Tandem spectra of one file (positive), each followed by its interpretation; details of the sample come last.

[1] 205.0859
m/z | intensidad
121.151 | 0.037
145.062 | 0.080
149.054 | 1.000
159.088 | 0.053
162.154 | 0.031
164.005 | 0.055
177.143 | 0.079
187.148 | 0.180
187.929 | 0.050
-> Ion formula probably C12H13O3+. This scan alone may not settle the call. Some main peaks are unassigned, so the spectrum may be mixed. Elutes at 1636 s.

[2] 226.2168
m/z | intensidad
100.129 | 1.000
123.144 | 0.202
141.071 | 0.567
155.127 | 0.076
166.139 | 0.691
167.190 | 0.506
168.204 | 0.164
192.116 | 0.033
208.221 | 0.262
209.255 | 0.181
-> Ion formula probably C14H28NO+. This scan alone may not settle the call. Elutes at 1646 s.

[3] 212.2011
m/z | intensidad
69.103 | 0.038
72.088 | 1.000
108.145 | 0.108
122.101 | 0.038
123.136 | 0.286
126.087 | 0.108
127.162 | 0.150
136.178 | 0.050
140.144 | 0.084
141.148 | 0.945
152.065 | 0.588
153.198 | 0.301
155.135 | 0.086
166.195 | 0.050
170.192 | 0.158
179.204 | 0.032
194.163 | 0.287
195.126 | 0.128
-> Ion formula probably C13H26NO+. This scan alone may not settle the call. Elutes at 1600 s.

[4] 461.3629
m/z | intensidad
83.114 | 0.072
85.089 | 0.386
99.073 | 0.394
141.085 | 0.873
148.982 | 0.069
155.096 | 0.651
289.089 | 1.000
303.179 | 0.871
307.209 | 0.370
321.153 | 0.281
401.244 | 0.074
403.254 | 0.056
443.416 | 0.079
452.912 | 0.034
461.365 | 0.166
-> Ion formula probably C29H49O4+. This scan alone may not settle the call. Some main peaks are unassigned, so the spectrum may be mixed. Elutes at 1615 s.

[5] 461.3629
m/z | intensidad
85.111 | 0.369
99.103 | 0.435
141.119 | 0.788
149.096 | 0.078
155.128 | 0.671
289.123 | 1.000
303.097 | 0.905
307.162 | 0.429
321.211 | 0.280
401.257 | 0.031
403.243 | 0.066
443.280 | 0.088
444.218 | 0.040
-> Ion formula probably C29H49O4+. Another ion of the same compound would help confirm this. Some main peaks are unassigned, so the spectrum may be mixed. Elutes at 1593 s.

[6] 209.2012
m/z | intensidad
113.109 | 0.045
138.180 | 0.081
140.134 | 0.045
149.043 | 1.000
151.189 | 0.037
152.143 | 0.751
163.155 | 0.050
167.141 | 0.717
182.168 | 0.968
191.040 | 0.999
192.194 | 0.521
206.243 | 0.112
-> Composition C13H25N2+; not identified further. This scan alone may not settle the call. Elutes at 1634 s.

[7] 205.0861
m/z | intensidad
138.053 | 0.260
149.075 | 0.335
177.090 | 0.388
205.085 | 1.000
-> Ion formula probably C12H13O3+. This scan alone may not settle the call. Elutes at 1621 s.

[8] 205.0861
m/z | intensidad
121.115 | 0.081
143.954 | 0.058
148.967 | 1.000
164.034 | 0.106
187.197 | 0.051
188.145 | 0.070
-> Ion formula probably C12H13O3+. This scan alone may not settle the call. Some main peaks are unassigned, so the spectrum may be mixed. Elutes at 1621 s.

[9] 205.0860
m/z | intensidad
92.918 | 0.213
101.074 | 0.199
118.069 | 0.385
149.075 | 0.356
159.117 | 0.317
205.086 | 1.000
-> Ion formula probably C12H13O3+. This scan alone may not settle the call. Elutes at 1610 s.

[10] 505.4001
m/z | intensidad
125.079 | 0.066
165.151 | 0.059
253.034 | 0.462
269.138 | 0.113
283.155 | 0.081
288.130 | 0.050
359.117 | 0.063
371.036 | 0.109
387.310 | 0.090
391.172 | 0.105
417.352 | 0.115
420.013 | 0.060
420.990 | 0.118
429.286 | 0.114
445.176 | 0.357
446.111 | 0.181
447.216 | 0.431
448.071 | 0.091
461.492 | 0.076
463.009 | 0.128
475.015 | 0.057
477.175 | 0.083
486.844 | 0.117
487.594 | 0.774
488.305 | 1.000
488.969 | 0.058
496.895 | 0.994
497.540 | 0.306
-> Ion formula probably C30H53N2O4+. This scan alone may not settle the call. Some main peaks are unassigned, so the spectrum may be mixed. Elutes at 1635 s.

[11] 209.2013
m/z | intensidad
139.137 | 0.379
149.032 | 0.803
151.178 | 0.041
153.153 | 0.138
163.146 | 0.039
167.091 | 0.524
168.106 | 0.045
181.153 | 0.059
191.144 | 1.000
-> Composition C13H25N2+; not identified further. This scan alone may not settle the call. Elutes at 1596 s.

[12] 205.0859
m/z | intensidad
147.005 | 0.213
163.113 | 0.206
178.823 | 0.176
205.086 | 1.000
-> Ion formula probably C12H13O3+. Elutes at 1636 s.

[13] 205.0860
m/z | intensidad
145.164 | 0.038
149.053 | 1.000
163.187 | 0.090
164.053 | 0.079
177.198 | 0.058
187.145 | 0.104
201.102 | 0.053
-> Ion formula probably C12H13O3+. This scan alone may not settle the call. Some main peaks are unassigned, so the spectrum may be mixed. Elutes at 1610 s.

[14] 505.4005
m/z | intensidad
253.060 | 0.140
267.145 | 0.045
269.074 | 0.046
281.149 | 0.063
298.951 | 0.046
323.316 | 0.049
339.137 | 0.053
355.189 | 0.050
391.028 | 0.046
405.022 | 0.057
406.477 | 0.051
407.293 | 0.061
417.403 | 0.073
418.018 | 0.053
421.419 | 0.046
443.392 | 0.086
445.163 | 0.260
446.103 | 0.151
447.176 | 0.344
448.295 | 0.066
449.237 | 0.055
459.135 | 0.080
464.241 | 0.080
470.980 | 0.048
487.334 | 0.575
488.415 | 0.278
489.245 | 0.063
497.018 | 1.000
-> Ion formula probably C30H53N2O4+. This scan alone may not settle the call. Some main peaks are unassigned, so the spectrum may be mixed. Elutes at 1613 s.

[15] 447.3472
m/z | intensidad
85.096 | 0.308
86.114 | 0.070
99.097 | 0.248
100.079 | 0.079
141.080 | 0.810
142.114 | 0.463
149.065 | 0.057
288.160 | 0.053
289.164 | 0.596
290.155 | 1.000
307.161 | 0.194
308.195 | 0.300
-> Ion formula probably C28H47O4+. This scan alone may not settle the call. Some main peaks are unassigned, so the spectrum may be mixed. Elutes at 1629 s.

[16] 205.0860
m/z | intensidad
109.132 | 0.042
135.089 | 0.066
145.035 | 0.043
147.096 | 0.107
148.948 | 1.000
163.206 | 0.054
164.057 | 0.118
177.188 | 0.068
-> Ion formula probably C12H13O3+. This scan alone may not settle the call. Some main peaks are unassigned, so the spectrum may be mixed. Elutes at 1599 s.

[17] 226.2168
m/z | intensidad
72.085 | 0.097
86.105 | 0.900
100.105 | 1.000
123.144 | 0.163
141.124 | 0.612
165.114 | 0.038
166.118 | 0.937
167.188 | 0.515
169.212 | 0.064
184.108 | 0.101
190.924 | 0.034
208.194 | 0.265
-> Ion formula probably C14H28NO+. This scan alone may not settle the call. Some main peaks are unassigned, so the spectrum may be mixed. Elutes at 1613 s.

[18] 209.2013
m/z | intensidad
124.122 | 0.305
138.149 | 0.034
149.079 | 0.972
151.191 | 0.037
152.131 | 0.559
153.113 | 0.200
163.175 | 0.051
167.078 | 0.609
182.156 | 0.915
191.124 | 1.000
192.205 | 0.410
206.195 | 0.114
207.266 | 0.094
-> Composition C13H25N2+; not identified further. This scan alone may not settle the call. Elutes at 1607 s.

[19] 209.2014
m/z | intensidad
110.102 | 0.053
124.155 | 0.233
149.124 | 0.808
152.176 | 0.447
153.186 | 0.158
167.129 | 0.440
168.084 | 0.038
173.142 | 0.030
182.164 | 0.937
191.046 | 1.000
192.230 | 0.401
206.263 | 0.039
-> Composition C13H25N2+; not identified further. This scan alone may not settle the call. Elutes at 1618 s.

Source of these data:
Source: Homo sapiens
Mass spectrometer: LTQ Velos ETD
Preparation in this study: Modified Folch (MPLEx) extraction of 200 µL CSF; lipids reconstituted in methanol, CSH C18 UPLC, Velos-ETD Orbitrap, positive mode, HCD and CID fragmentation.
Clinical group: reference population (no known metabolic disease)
Material: cerebrospinal fluid
Method: lipidomics LC-MS/MS positive mode
Dataset: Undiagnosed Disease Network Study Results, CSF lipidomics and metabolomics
